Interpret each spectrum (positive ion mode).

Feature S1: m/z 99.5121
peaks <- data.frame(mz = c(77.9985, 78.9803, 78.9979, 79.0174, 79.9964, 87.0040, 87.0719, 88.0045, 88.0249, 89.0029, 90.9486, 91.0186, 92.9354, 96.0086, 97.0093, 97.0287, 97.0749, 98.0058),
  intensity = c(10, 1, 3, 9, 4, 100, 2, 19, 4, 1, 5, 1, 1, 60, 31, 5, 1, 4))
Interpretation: No annotation. Retention 0.5 min.

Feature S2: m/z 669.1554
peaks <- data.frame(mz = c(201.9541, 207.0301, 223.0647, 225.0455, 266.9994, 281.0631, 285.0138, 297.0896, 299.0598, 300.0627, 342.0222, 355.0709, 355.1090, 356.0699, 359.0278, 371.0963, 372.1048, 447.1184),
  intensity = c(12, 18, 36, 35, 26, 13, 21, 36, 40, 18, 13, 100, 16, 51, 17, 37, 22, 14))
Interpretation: Reads as siloxane background ion. This scan alone may not settle the call. (p = 0.93). Retention 7.0 min.

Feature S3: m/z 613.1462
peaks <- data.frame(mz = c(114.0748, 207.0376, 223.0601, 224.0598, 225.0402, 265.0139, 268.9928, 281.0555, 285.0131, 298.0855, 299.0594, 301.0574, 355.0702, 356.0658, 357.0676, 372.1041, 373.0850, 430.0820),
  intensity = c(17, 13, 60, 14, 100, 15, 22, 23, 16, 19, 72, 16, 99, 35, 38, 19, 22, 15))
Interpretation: Reads as siloxane background ion. (p = 0.95). Retention 6.3 min.

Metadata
Mass spectrometer: maXis
Method: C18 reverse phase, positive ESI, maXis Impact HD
Run type: blank
Data set: HMP cultures full set
